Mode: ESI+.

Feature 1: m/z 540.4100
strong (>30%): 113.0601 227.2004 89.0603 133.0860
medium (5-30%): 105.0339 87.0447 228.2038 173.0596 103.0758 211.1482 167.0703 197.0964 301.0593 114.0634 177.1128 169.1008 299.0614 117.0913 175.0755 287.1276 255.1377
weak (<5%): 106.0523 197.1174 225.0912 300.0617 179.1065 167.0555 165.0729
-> Low-mass fragments fit 117.0913 C6H13O2+, 113.0601 C6H9O2+, 103.0758 C5H11O2+, 89.0603 C4H9O2+, 87.0447 C4H7O2+. Often a marker: 89.0603 (polyethylene glycol unit); isomers are possible. Retention 904 s.

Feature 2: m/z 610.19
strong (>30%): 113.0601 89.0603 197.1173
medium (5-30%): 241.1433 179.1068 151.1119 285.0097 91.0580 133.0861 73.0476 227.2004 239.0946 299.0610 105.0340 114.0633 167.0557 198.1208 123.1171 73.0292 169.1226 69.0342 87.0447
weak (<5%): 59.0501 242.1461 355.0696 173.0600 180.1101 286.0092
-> Low-mass fragments fit 123.1171 C9H15+, 113.0601 C6H9O2+, 89.0603 C4H9O2+, 87.0447 C4H7O2+, 73.0292 C3H5O2+, 69.0342 C4H5O+. Often a marker: 89.0603 (polyethylene glycol unit); isomers are possible. Retention 905 s.

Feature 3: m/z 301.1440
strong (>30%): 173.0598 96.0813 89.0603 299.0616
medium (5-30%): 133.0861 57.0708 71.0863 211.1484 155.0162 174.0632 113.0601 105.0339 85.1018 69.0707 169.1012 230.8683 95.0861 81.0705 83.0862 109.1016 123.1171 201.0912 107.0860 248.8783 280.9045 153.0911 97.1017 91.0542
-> Low-mass fragments fit 123.1171 C9H15+, 113.0601 C6H9O2+, 109.1016 C8H13+, 107.0860 C8H11+, 97.1017 C7H13+, 96.0813 C6H10N+, 95.0861 C7H11+, 91.0542 C7H7+, 89.0603 C4H9O2+, 85.1018 C6H13+, 83.0862 C6H11+, 81.0705 C6H9+, 71.0863 C5H11+, 69.0707 C5H9+. Often a marker: 89.0603 (polyethylene glycol unit); isomers are possible. Retention 906 s.

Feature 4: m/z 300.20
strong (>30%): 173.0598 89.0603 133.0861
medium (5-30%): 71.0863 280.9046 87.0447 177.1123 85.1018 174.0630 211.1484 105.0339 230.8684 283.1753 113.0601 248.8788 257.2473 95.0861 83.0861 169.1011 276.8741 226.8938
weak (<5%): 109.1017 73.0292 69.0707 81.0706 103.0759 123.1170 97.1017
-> Low-mass fragments fit 113.0601 C6H9O2+, 95.0861 C7H11+, 89.0603 C4H9O2+, 87.0447 C4H7O2+, 85.1018 C6H13+, 83.0861 C6H11+, 71.0863 C5H11+. Often a marker: 89.0603 (polyethylene glycol unit); isomers are possible. Retention 906 s.

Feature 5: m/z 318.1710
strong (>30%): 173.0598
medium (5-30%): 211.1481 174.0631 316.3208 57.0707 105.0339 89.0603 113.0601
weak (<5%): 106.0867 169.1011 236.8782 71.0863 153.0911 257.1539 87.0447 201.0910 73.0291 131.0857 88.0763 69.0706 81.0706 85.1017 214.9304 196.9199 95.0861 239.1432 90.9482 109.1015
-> Low-mass fragments fit 113.0601 C6H9O2+, 89.0603 C4H9O2+. Retention 906 s.

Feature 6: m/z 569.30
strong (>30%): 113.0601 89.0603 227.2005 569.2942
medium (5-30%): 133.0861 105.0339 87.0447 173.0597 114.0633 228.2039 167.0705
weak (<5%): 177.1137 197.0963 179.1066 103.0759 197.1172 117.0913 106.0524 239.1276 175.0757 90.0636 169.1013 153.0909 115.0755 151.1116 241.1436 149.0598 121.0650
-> Low-mass fragments fit 113.0601 C6H9O2+, 89.0603 C4H9O2+, 87.0447 C4H7O2+. Often a marker: 89.0603 (polyethylene glycol unit); isomers are possible. Retention 907 s.

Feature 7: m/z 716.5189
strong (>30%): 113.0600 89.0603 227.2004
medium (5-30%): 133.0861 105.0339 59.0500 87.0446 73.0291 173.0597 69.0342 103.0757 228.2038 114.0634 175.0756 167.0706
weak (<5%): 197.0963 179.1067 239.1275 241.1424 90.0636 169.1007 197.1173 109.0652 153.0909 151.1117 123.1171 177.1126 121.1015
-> Low-mass fragments fit 113.0600 C6H9O2+, 103.0757 C5H11O2+, 89.0603 C4H9O2+, 87.0446 C4H7O2+, 73.0291 C3H5O2+, 69.0342 C4H5O+, 59.0500 C3H7O+. Often a marker: 89.0603 (polyethylene glycol unit); isomers are possible. Retention 907 s.

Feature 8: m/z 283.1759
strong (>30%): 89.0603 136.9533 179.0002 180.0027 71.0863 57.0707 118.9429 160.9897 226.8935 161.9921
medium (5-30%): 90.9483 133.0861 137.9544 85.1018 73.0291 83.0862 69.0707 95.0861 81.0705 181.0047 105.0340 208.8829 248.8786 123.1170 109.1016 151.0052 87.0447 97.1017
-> Low-mass fragments fit 89.0603 C4H9O2+, 85.1018 C6H13+, 83.0862 C6H11+, 81.0705 C6H9+, 73.0291 C3H5O2+, 71.0863 C5H11+, 69.0707 C5H9+. Often a marker: 89.0603 (polyethylene glycol unit); isomers are possible. Retention 907 s.

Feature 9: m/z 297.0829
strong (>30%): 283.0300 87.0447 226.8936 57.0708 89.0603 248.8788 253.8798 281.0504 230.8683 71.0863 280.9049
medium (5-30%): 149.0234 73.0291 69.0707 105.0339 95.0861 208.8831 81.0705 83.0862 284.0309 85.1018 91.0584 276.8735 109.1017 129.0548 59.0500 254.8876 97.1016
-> Low-mass fragments fit 95.0861 C7H11+, 89.0603 C4H9O2+, 87.0447 C4H7O2+, 85.1018 C6H13+, 83.0862 C6H11+, 81.0705 C6H9+, 73.0291 C3H5O2+, 71.0863 C5H11+, 69.0707 C5H9+, 59.0500 C3H7O+. Often a marker: 89.0603 (polyethylene glycol unit); isomers are possible. Retention 908 s.

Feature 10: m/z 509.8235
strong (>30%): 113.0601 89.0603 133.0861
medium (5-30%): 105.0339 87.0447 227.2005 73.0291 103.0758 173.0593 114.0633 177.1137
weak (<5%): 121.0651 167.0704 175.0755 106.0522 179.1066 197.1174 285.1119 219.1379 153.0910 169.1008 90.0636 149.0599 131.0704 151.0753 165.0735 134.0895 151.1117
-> Low-mass fragments fit 113.0601 C6H9O2+, 103.0758 C5H11O2+, 89.0603 C4H9O2+, 87.0447 C4H7O2+, 73.0291 C3H5O2+. Often a marker: 89.0603 (polyethylene glycol unit); isomers are possible. Retention 908 s.

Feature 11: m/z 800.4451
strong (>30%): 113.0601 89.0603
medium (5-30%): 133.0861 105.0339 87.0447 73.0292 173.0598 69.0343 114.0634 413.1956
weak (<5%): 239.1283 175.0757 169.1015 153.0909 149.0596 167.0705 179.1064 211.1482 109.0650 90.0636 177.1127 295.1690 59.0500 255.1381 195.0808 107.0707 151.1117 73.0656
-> Low-mass fragments fit 113.0601 C6H9O2+, 89.0603 C4H9O2+, 87.0447 C4H7O2+, 73.0292 C3H5O2+, 69.0343 C4H5O+. Often a marker: 89.0603 (polyethylene glycol unit); isomers are possible. Retention 909 s.

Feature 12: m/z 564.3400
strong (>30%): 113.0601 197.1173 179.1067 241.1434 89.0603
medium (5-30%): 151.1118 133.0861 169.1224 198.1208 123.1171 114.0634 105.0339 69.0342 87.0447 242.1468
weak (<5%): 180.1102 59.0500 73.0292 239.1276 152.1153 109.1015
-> Low-mass fragments fit 123.1171 C9H15+, 113.0601 C6H9O2+, 89.0603 C4H9O2+, 87.0447 C4H7O2+, 69.0342 C4H5O+. Often a marker: 89.0603 (polyethylene glycol unit); isomers are possible. Retention 909 s.

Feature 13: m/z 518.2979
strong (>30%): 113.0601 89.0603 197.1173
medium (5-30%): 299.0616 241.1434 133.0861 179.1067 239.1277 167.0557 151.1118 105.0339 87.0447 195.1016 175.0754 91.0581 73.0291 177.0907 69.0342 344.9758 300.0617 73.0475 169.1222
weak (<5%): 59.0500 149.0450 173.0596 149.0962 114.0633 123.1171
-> Low-mass fragments fit 113.0601 C6H9O2+, 89.0603 C4H9O2+, 87.0447 C4H7O2+, 73.0291 C3H5O2+, 69.0342 C4H5O+. Often a marker: 89.0603 (polyethylene glycol unit); isomers are possible. Retention 909 s.

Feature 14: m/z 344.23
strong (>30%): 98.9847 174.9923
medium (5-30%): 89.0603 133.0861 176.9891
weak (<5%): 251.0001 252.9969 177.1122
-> Low-mass fragments fit 89.0603 C4H9O2+. Often a marker: 89.0603 (polyethylene glycol unit); isomers are possible. Retention 909 s.

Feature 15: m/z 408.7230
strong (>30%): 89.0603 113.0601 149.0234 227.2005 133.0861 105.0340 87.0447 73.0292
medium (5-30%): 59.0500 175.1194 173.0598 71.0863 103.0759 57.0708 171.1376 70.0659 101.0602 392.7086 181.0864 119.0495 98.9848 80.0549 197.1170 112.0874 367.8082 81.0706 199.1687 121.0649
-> Low-mass fragments fit 121.0649 C8H9O+, 113.0601 C6H9O2+, 112.0874 C5H10N3+, 103.0759 C5H11O2+, 101.0602 C5H9O2+, 89.0603 C4H9O2+, 87.0447 C4H7O2+, 81.0706 C6H9+, 73.0292 C3H5O2+, 71.0863 C5H11+, 70.0659 C4H8N+. Often a marker: 89.0603 (polyethylene glycol unit); isomers are possible. Retention 911 s.

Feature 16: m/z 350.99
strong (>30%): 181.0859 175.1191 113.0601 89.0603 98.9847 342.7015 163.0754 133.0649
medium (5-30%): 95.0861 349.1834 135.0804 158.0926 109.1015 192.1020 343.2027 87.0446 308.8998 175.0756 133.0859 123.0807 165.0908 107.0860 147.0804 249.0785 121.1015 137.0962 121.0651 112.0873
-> Low-mass fragments fit 123.0807 C8H11O+, 121.1015 C9H13+, 121.0651 C8H9O+, 113.0601 C6H9O2+, 112.0873 C5H10N3+, 109.1015 C8H13+, 107.0860 C8H11+, 95.0861 C7H11+, 89.0603 C4H9O2+, 87.0446 C4H7O2+. Often a marker: 89.0603 (polyethylene glycol unit); isomers are possible. Retention 911 s.

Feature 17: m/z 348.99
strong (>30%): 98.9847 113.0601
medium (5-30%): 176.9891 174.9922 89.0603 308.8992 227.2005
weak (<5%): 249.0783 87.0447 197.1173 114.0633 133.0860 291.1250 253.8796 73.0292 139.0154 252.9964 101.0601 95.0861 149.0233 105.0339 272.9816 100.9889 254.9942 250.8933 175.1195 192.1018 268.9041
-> Low-mass fragments fit 113.0601 C6H9O2+, 89.0603 C4H9O2+. Retention 911 s.

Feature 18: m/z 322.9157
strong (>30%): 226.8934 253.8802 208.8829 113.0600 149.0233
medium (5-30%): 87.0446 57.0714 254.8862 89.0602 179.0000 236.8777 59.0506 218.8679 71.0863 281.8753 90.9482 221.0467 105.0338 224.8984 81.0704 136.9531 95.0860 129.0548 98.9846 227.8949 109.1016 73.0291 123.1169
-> Low-mass fragments fit 113.0600 C6H9O2+, 109.1016 C8H13+, 95.0860 C7H11+, 89.0602 C4H9O2+, 87.0446 C4H7O2+, 81.0704 C6H9+, 73.0291 C3H5O2+, 71.0863 C5H11+. Retention 913 s.

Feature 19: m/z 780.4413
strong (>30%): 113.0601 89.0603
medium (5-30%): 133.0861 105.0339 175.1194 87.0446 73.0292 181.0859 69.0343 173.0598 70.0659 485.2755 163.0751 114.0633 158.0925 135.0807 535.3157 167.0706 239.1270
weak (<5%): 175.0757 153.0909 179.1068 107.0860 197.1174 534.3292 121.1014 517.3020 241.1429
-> Low-mass fragments fit 135.0807 C9H11O+, 113.0601 C6H9O2+, 89.0603 C4H9O2+, 87.0446 C4H7O2+, 73.0292 C3H5O2+, 70.0659 C4H8N+, 69.0343 C4H5O+. Often a marker: 89.0603 (polyethylene glycol unit); isomers are possible. Retention 914 s.

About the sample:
Source: Theonella swinhoei
MS platform: Q Exactive
Strain: yellow chemotype
Material: whole sponge
Study: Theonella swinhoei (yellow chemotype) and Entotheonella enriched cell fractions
